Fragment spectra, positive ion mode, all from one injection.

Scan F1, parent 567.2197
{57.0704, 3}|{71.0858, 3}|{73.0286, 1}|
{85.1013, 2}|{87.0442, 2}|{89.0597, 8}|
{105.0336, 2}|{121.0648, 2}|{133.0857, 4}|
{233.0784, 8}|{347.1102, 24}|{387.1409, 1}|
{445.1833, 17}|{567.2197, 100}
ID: Assigned ions: 445.1833 C22H30NaO8+, 347.1102 C16H20NaO7+, 233.0784 C11H14NaO4+, 89.0597 C4H9O2+. Ion C29H36NaO10+, likely [M+Na]+ of C29H36O10; structure open. Confidence 0.75. Retention time: 409 s.
Structure candidates for C29H36O10 [M+Na]+, most likely first: 10-Deacetylbaccatin III, CC(=O)OC12COC1CC(O)C1(C)C(=O)C(O)C3=C(C)C(O)CC(O)(C(OC(=O)c4ccccc4)C21)C3(C)C, p=0.23 | C=C(C)C12OC3(C)OC1C1C(O)C(C)(O)C(O)C4(O)C(O)C(C)=CC4C1(O3)C(C)C2OC(=O)c1ccccc1, p=0.07 | other, p=0.70

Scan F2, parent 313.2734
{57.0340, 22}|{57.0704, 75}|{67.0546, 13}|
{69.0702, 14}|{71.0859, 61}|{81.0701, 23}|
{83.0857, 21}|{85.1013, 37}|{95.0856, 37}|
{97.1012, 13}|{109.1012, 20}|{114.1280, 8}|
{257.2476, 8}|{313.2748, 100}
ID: Assigned ions: 95.0856 C7H11+, 85.1013 C6H13+, 71.0859 C5H11+, 57.0704 C4H9+. Likely the lipid MG 16:0 (C19H38O4, [M+H-H2O]+). Confidence 0.83. Retention time: 406 s.

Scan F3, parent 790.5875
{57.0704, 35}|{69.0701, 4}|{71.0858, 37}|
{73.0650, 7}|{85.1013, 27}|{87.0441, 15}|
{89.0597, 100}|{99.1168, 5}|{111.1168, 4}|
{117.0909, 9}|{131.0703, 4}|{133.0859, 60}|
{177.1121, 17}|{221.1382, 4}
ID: Fragments: 133.0859 C6H13O3+, 89.0597 C4H9O2+. Ion C39H84NO14+, likely [M+NH4]+ of C39H80O14; structure open. Class: Organooxygen compounds. Confidence 0.90. Retention time: 418 s.
Structure candidates for C39H80O14 [M+NH4]+, most likely first: CCCCCCCCCCCCCOCCOCCOCCOCCOCCOCCOCCOCCOCCOCCOCCOCCOCCO, p=0.26 | CC(C)CCCCCCCCCCOCCOCCOCCOCCOCCOCCOCCOCCOCCOCCOCCOCCOCCO, p=0.05 | other, p=0.69

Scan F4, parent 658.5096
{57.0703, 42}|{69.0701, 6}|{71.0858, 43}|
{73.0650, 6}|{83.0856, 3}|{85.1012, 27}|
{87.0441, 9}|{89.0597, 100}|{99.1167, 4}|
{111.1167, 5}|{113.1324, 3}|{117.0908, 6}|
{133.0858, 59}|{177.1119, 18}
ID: Fragments: 133.0858 C6H13O3+, 89.0597 C4H9O2+. [M+NH4]+ of C33H68O11; a weak lead is C13-Alcohol-10-ethoxylate, CCCCCCCCCCCCCOCCOCCOCCOCCOCCOCCOCCOCCOCCOCCO or something close to it. Confidence 0.53. Retention time: 416 s.
Structure candidates for C33H68O11 [M+NH4]+, most likely first: C13-Alcohol-10-ethoxylate, CCCCCCCCCCCCCOCCOCCOCCOCCOCCOCCOCCOCCOCCOCCO, p=0.38 | CC(C)CCCCCCCCCCOCCOCCOCCOCCOCCOCCOCCOCCOCCOCCO, p=0.04 | other, p=0.58

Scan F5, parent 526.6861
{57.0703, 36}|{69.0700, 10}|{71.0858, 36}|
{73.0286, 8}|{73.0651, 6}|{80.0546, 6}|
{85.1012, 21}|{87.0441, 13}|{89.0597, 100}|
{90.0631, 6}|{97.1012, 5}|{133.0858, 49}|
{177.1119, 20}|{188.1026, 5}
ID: Low-mass fragments fit 133.0858 C6H13O3+, 89.0597 C4H9O2+, 57.0703 C4H9+. Often a marker: 133.0858 (polyethylene glycol unit), 89.0597 (polyethylene glycol unit); isomers are possible. Retention time: 410 s.

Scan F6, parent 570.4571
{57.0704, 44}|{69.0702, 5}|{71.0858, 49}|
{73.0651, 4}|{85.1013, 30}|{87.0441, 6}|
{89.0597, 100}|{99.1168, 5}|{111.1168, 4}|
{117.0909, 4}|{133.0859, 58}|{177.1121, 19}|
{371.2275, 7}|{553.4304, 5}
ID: Peaks explained: 133.0859 C6H13O3+, 89.0597 C4H9O2+, 71.0858 C5H11+. [M+NH4]+ of C29H60O9; a weak lead is CCCCCCCCCCCCCOCCOCCOCCOCCOCCOCCOCCOCCO or something close to it. Confidence 0.52. Retention time: 418 s.
Structure candidates for C29H60O9 [M+NH4]+, most likely first: CCCCCCCCCCCCCOCCOCCOCCOCCOCCOCCOCCOCCO, p=0.41 | CC(C)CCCCCCCCCCOCCOCCOCCOCCOCCOCCOCCOCCO, p=0.10 | other, p=0.49

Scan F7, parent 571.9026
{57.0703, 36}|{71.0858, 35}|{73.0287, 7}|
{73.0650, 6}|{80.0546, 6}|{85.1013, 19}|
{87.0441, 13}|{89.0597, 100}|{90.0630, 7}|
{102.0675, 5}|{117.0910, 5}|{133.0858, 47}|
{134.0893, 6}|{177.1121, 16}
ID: Low-mass fragments fit 133.0858 C6H13O3+, 89.0597 C4H9O2+, 57.0703 C4H9+. Often a marker: 133.0858 (polyethylene glycol unit), 89.0597 (polyethylene glycol unit); isomers are possible. Retention time: 416 s.

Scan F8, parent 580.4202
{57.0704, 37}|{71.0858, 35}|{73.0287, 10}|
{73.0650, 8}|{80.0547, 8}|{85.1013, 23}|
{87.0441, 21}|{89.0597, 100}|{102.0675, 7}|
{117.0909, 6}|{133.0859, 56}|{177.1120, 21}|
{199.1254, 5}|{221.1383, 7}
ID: Best ion formula, uncertain: C33H58NO7+. This scan alone may not settle the call. Confidence 0.80. Retention time: 408 s.

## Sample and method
Source given for the study: environmental samples
Instrument: Q Exactive
Study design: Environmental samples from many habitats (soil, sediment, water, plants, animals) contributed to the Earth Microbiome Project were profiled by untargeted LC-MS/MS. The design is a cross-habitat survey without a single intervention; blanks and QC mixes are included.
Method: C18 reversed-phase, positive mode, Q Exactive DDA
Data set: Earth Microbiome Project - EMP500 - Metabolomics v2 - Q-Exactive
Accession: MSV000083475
